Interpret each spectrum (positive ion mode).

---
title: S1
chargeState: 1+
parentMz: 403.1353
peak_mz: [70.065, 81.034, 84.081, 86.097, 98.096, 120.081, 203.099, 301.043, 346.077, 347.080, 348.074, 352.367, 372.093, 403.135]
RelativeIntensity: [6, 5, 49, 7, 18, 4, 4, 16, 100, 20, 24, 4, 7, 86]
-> By mass alone: 98.096 C6H12N+, 86.097 C5H12N+, 84.081 C5H10N+, 70.065 C4H8N+. Formula candidates: C16H23N2O10+ 0.09. Elutes at 3.2 min.

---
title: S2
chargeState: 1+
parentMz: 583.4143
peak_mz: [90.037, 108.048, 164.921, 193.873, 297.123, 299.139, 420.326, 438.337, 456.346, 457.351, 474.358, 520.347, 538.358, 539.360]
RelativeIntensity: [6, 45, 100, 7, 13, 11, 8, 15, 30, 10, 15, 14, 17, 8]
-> Mass differences fit C2H7N to 538.358. Elutes at 4.1 min.

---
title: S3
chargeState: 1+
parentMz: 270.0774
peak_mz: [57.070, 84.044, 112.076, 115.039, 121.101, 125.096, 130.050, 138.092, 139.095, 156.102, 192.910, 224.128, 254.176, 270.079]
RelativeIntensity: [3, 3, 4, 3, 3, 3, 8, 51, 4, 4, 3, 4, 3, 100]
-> By mass alone: 130.050 C5H8NO3+, 121.101 C9H13+, 112.076 C6H10NO+, 84.044 C4H6NO+, 57.070 C4H9+. Elutes at 3.0 min.

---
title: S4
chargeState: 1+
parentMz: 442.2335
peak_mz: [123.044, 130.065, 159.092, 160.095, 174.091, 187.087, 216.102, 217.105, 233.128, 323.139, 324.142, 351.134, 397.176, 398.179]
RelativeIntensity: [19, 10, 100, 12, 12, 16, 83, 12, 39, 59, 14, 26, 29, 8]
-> Likely formula C24H28N2O5 ([M+NH4]+, ion C24H32N3O5+). Class: Carboxylic acids and derivatives. Confidence 0.89. Elutes at 3.9 min.
Peaks: m/z 123.044 C7H7O2+; m/z 130.065 C9H8N+; m/z 159.092 C10H11N2+; m/z 174.091 C11H12NO+; m/z 187.087 C11H11N2O+; m/z 216.102 C13H14NO2+; m/z 233.128 C13H17N2O2+; m/z 323.139 C19H19N2O3+; m/z 397.176 C22H25N2O5+

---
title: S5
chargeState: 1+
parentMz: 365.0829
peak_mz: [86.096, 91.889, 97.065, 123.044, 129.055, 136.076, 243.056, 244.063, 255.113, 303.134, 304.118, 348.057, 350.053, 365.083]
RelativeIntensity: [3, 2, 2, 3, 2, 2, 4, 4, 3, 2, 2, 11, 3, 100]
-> Mass differences fit NH3 to 348.057. By mass alone: 136.076 C8H10NO+, 129.055 C6H9O3+, 123.044 C7H7O2+, 97.065 C6H9O+, 86.096 C5H12N+. Elutes at 3.1 min.

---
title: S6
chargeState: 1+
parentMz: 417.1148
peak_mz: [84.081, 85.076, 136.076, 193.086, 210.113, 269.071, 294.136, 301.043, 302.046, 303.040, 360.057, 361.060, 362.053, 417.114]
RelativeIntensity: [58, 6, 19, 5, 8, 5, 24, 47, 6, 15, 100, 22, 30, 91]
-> By mass alone: 136.076 C8H10NO+, 85.076 C4H9N2+, 84.081 C5H10N+. Elutes at 3.3 min.

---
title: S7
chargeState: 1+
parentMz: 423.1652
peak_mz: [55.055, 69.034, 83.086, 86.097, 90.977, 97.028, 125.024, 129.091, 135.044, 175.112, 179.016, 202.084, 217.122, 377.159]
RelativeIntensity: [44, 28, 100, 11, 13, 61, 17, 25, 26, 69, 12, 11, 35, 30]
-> Mass differences fit CH2O2 to 377.159. By mass alone: 129.091 C7H13O2+, 125.024 C6H5O3+, 97.028 C5H5O2+, 86.097 C5H12N+, 83.086 C6H11+, 69.034 C4H5O+, 55.055 C4H7+. Elutes at 3.6 min.

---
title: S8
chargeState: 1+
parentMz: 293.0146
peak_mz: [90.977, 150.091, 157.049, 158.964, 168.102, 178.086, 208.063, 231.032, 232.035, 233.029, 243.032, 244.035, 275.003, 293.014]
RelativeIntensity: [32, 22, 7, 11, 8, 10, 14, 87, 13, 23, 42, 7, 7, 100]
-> Ion formula probably C13H10ClN2O2S+. Confidence 0.59. Elutes at 3.6 min.
Peaks: m/z 208.063 C13H8N2O+•; m/z 231.032 C12H8ClN2O+; m/z 243.032 C13H8ClN2O+; m/z 275.003 C13H8ClN2OS+; m/z 293.014 C13H10ClN2O2S+ precursor
Chance of each structure for C13H9ClN2O2S [M+H]+: OCc1csc(-c2nc3cc(Cl)ccc3cc2O)n1 0.38; OCc1csc(-c2nc3ccccc3c(Cl)c2O)n1 0.03; none of these 0.59

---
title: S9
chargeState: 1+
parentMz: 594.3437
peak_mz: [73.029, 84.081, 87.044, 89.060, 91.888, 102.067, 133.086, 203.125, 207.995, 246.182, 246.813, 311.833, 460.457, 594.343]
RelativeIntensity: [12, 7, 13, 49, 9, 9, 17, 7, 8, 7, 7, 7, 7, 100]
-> By mass alone: 133.086 C6H13O3+, 89.060 C4H9O2+, 87.044 C4H7O2+, 84.081 C5H10N+, 73.029 C3H5O2+. Elutes at 3.8 min.

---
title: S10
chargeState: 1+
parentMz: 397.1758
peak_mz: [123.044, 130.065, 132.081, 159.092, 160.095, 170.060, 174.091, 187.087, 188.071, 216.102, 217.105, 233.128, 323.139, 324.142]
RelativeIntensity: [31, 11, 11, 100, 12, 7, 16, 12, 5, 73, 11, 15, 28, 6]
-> Ion formula probably C22H25N2O5+. A better scan would help confirm this. Confidence 0.71. Elutes at 3.9 min.
Peaks: m/z 123.044 C7H7O2+; m/z 130.065 C9H8N+; m/z 132.081 C9H10N+; m/z 159.092 C10H11N2+; m/z 170.060 C11H8NO+; m/z 174.091 C11H12NO+; m/z 187.087 C11H11N2O+; m/z 188.071 C11H10NO2+; m/z 216.102 C13H14NO2+; m/z 233.128 C13H17N2O2+; m/z 323.139 C19H19N2O3+

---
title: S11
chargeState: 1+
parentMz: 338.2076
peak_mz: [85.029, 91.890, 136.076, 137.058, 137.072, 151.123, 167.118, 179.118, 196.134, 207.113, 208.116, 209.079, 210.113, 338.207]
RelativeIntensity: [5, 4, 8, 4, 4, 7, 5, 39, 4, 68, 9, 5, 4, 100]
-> By mass alone: 167.118 C9H15N2O+, 151.123 C9H15N2+, 137.072 C7H9N2O+, 136.076 C8H10NO+, 85.029 C4H5O2+. Formula candidates: C17H28N3O4+ 0.35. Elutes at 3.7 min.

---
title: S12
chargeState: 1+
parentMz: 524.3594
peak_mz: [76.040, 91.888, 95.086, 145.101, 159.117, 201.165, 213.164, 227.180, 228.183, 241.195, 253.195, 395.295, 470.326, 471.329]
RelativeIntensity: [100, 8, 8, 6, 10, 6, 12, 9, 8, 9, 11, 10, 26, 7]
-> By mass alone: 159.117 C12H15+, 145.101 C11H13+, 95.086 C7H11+, 76.040 C2H6NO2+. Formula candidates: C29H50NO7+ 0.10. Elutes at 4.1 min.

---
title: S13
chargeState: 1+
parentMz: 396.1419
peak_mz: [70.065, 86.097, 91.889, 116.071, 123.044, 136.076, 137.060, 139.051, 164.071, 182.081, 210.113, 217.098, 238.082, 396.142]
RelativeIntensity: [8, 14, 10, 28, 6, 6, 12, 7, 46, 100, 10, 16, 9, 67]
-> Likely formula C20H23NO6 ([M+Na]+, ion C20H23NNaO6+). Another ion of the same compound would help confirm this. Confidence 0.74. Elutes at 3.3 min.
Peaks: m/z 70.065 C4H8N+; m/z 86.097 C5H12N+; m/z 116.071 C5H10NO2+; m/z 123.044 C7H7O2+; m/z 136.076 C8H10NO+; m/z 137.060 C8H9O2+; m/z 164.071 C9H10NO2+; m/z 182.081 C9H12NO3+; m/z 210.113 C11H16NO3+; m/z 396.142 C20H23NNaO6+ precursor

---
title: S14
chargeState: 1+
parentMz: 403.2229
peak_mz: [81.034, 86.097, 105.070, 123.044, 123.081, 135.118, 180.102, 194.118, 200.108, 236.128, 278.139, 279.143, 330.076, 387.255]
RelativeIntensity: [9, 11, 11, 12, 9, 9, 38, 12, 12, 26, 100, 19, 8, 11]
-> Ion formula probably C22H31N2O5+. Confidence 0.79. Elutes at 3.6 min.
Peaks: m/z 81.034 C5H5O+; m/z 86.097 C5H12N+; m/z 105.070 C8H9+; m/z 123.044 C7H7O2+; m/z 123.081 C8H11O+; m/z 135.118 C10H15+; m/z 180.102 C10H14NO2+; m/z 194.118 C11H16NO2+; m/z 200.108 C13H14NO+; m/z 236.128 C13H18NO3+; m/z 278.139 C15H20NO4+

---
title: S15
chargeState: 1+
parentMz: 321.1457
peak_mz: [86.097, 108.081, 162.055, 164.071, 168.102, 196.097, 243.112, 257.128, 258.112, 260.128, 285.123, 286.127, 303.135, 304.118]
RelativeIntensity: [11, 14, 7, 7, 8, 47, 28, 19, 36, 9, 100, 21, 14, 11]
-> Likely formula C16H20N2O5 ([M+H]+, ion C16H21N2O5+). Confidence 0.82. Elutes at 3.0 min.
Peaks: m/z 86.097 C5H12N+; m/z 108.081 C7H10N+; m/z 162.055 C9H8NO2+; m/z 164.071 C9H10NO2+; m/z 168.102 C9H14NO2+; m/z 196.097 C10H14NO3+; m/z 243.112 C14H15N2O2+; m/z 257.128 C15H17N2O2+; m/z 258.112 C15H16NO3+; m/z 260.128 C15H18NO3+; m/z 285.123 C16H17N2O3+; m/z 303.135 C16H19N2O4+; m/z 304.118 C16H18NO5+

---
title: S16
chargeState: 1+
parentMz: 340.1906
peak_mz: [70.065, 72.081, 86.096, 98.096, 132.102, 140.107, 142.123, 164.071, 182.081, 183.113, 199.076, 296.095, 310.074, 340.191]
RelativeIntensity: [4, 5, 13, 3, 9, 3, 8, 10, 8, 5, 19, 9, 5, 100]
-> Formula candidates: C21H26NO3+ 0.77. If C21H26NO3+: fragment formulas: 199.076 C13H11O2+, 182.081 C9H12NO3+, 164.071 C9H10NO2+, 142.123 C8H16NO+, 140.107 C8H14NO+, 132.102 C6H14NO2+, 98.096 C6H12N+, 86.096 C5H12N+, 72.081 C4H10N+, 70.065 C4H8N+. Elutes at 3.1 min.

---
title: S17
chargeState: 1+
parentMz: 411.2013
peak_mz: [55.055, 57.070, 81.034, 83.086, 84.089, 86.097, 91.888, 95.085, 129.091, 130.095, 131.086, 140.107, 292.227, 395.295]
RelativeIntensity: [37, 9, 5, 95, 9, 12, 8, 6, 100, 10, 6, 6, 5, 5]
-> By mass alone: 140.107 C8H14NO+, 131.086 C10H11+, 129.091 C7H13O2+, 95.085 C7H11+, 86.097 C5H12N+, 83.086 C6H11+, 57.070 C4H9+, 55.055 C4H7+. Elutes at 4.1 min.

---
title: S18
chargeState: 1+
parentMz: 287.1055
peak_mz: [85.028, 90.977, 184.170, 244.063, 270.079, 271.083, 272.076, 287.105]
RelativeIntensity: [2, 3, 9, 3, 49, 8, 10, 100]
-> Mass differences fit NH3 to 270.079. Formula candidates: C12H19N2O4S+ 0.66; C15H16ClN4+ 0.09. If right, neutral C12H18N2O4S, [M+H]+. If C12H19N2O4S+: assigned ions: 270.079 C12H16NO4S+, 244.063 C10H14NO4S+, 85.028 C4H5O2+. Elutes at 3.1 min.

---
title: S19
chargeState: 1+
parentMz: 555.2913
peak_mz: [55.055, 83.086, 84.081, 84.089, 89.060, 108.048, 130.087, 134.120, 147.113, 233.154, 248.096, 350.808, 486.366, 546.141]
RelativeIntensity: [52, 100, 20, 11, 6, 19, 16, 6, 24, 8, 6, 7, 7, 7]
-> By mass alone: 147.113 C6H15N2O2+, 130.087 C6H12NO2+, 89.060 C4H9O2+, 84.081 C5H10N+, 83.086 C6H11+, 55.055 C4H7+. Elutes at 3.9 min.

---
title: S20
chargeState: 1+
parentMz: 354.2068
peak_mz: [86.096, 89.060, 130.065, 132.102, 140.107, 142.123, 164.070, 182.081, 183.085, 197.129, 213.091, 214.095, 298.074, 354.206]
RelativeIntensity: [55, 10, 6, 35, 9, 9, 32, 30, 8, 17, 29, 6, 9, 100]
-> By mass alone: 142.123 C8H16NO+, 140.107 C8H14NO+, 132.102 C6H14NO2+, 130.065 C9H8N+, 89.060 C4H9O2+, 86.096 C5H12N+. Formula candidates: C22H28NO3+ 0.46. Elutes at 3.4 min.

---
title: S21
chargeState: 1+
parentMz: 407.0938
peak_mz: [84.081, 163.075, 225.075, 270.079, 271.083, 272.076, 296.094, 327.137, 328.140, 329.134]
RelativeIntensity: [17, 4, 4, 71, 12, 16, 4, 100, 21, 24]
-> Mass differences fit SO3 to 327.137. Formula candidates: C15H23N2O7S2+ 0.61. If right, neutral C15H22N2O7S2, [M+H]+. If C15H23N2O7S2+: main product ions: 329.134 C14H21N2O7+, 327.137 C15H23N2O4S+, 272.076 C11H14NO7+, 270.079 C12H16NO4S+, 163.075 C10H11O2+, 84.081 C5H10N+. Elutes at 3.1 min.

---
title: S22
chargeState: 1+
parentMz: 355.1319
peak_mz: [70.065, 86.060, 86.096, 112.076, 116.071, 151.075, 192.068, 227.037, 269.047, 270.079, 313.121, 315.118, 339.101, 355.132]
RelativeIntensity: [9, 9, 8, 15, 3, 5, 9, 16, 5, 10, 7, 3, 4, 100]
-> Ion formula probably C19H20ClN4O+. Confidence 0.58. Elutes at 3.0 min.
Peaks: m/z 70.065 C4H8N+; m/z 86.060 C4H8NO+; m/z 86.096 C5H12N+; m/z 112.076 C6H10NO+; m/z 151.075 C4H12ClN4+; m/z 192.068 C13H8N2+•; m/z 227.037 C13H8ClN2+; m/z 269.047 C15H10ClN2O+; m/z 270.079 C15H13ClN3+; m/z 313.121 C17H18ClN4+; m/z 339.101 C18H16ClN4O+; m/z 355.132 C19H20ClN4O+ precursor
Chance of each structure for C19H19ClN4O [M+H]+: CC(=O)N1CCN(C2=Nc3cc(Cl)ccc3Nc3ccccc32)CC1 0.10; O=CN1CCCN(C2=Nc3cc(Cl)ccc3Nc3ccccc32)CC1 0.10; none of these 0.80

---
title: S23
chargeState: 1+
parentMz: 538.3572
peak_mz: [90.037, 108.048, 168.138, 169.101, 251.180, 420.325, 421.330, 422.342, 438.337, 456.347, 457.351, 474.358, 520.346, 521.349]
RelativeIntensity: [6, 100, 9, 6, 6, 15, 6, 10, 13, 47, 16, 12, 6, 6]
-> By mass alone: 169.101 C13H13+, 168.138 C10H18NO+. Formula candidates: C30H52NO5S+ 0.30. Elutes at 4.1 min.

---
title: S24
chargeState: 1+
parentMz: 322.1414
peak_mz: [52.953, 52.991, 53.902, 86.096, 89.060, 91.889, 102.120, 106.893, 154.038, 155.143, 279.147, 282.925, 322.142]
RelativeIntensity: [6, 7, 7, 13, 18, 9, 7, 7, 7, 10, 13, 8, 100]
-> The ion is C18H21NNaO3+. Another ion of the same compound would help confirm this. Elutes at 4.0 min.

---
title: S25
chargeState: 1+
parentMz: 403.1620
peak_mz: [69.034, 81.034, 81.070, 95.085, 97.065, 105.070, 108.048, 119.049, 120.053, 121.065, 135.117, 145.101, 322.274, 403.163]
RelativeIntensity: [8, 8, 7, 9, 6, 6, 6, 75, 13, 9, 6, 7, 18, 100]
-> Likely formula C22H24N2O4 ([M+Na]+, ion C22H24N2NaO4+). Class: Carboxylic acids and derivatives. Another ion of the same compound would help confirm this. Confidence 0.80. Elutes at 4.1 min.
Peaks: m/z 69.034 C4H5O+; m/z 81.034 C5H5O+; m/z 81.070 C6H9+; m/z 95.085 C7H11+; m/z 97.065 C6H9O+; m/z 105.070 C8H9+; m/z 119.049 C8H7O+; m/z 121.065 C8H9O+; m/z 135.117 C10H15+; m/z 145.101 C11H13+; m/z 403.163 C22H24N2NaO4+ precursor

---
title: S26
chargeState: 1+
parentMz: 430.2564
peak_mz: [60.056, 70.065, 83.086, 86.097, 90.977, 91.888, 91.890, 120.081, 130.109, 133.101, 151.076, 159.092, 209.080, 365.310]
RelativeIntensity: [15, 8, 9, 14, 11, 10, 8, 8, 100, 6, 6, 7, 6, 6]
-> By mass alone: 159.092 C10H11N2+, 133.101 C10H13+, 120.081 C8H10N+, 86.097 C5H12N+, 83.086 C6H11+, 70.065 C4H8N+. Elutes at 3.5 min.

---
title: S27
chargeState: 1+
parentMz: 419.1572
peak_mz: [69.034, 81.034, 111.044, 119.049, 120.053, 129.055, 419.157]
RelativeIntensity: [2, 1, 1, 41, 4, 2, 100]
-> Ion formula probably C22H24N2NaO5+. Another ion of the same compound would help confirm this. Confidence 0.53. Elutes at 3.9 min.
Peaks: m/z 69.034 C4H5O+; m/z 119.049 C8H7O+; m/z 129.055 C6H9O3+; m/z 419.157 C22H24N2NaO5+ precursor

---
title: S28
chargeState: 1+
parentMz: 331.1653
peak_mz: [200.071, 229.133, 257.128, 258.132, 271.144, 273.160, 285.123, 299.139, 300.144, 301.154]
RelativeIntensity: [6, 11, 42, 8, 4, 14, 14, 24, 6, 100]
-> Likely formula C18H22N2O4 ([M+H]+, ion C18H23N2O4+). Confidence 0.78. Elutes at 3.9 min.
Peaks: m/z 200.071 C12H10NO2+; m/z 229.133 C14H17N2O+; m/z 257.128 C15H17N2O2+; m/z 271.144 C16H19N2O2+; m/z 273.160 C16H21N2O2+; m/z 285.123 C16H17N2O3+; m/z 299.139 C17H19N2O3+; m/z 301.154 C17H21N2O3+
Chance of each structure for C18H22N2O4 [M+H]+: Quinocarcin, COc1cccc2c1C1COC3C4CC(C(=O)O)C(C(C2)N13)N4C 0.13; none of these 0.87

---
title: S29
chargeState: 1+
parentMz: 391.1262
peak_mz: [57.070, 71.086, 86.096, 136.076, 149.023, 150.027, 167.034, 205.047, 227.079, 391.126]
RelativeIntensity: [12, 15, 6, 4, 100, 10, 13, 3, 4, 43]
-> Likely formula C20H20N2O5 ([M+Na]+, ion C20H20N2NaO5+). Class: Carboxylic acids and derivatives. Another ion of the same compound would help confirm this. Confidence 0.88. Elutes at 3.3 min.
Peaks: m/z 57.070 C4H9+; m/z 71.086 C5H11+; m/z 86.096 C5H12N+; m/z 136.076 C8H10NO+; m/z 149.023 C8H5O3+; m/z 167.034 C8H7O4+; m/z 391.126 C20H20N2NaO5+ precursor

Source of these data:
Organism or sample type: Homo sapiens
MS platform: Q Exactive
Sample: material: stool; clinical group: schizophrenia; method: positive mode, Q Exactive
Study: Schizophrenia and aging study
